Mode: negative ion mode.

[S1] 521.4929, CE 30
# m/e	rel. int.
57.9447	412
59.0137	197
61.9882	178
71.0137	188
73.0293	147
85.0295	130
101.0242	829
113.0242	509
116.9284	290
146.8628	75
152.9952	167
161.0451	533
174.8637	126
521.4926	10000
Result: Ion formula probably C34H65O3-. Confidence 0.58. The spectrum may be mixed. RT = 382 s.
Peak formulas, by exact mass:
  59.0137 C2H3O2-
  71.0137 C3H3O2-
  73.0293 C3H5O2-
  85.0295 C4H5O2-
  101.0242 C4H5O3-
  113.0242 C5H5O3-
  521.4926 precursor

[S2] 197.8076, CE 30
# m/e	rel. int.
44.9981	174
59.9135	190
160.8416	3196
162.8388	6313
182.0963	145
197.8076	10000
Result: Likely inorganic or metal-containing ion. Confidence 0.65. RT = 384 s

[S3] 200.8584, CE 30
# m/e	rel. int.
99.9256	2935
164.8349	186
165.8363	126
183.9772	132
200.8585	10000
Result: Likely inorganic or metal-containing ion. Confidence 0.65. RT = 383 s

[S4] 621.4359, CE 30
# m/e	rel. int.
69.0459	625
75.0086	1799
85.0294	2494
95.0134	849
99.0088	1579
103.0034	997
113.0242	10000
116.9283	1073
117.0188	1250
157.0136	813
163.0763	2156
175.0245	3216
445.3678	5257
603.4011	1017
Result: Ion formula probably C36H61O8-. Confidence 0.63. The spectrum may be mixed. RT = 383 s.
Peak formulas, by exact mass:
  75.0086 C2H3O3-
  85.0294 C4H5O2-
  95.0134 C5H3O2-
  99.0088 C4H3O3-
  103.0034 C3H3O4-
  113.0242 C5H5O3-
  117.0188 C4H5O4-
  157.0136 C6H5O5-
  163.0763 C10H11O2-
  175.0245 C6H7O6-
  445.3678 C29H49O3- (loss of C7H12O5)

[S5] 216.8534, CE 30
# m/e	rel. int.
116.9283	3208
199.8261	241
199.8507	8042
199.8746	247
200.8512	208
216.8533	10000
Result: Likely inorganic or metal-containing ion. Confidence 0.80. RT = 382 s

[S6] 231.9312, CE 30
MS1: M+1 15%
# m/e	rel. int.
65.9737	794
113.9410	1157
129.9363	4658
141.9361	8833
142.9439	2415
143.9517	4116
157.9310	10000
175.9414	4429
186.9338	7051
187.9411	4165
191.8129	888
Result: Likely inorganic or metal-containing ion. Confidence 0.80. RT = 381 s

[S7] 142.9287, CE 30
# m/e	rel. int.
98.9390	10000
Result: Likely inorganic or metal-containing ion. A better scan would help confirm this. Confidence 0.78. RT = 383 s

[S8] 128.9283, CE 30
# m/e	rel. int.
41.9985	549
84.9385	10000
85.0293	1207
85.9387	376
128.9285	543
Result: Likely inorganic or metal-containing ion. Confidence 0.80. RT = 382 s

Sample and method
Species: Mus musculus
Mass spectrometer: Thermo Orbitrap Exploris 120
Study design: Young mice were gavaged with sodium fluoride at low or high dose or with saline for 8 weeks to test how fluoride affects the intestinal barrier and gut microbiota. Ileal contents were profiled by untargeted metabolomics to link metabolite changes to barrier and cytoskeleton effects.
Dose: 0 mg/kg
Material: ileal contents
Strain: C57BL/6J
Extract: 80% methanol-water
Treatment: saline control (gavage)
Time: 8 weeks
Title: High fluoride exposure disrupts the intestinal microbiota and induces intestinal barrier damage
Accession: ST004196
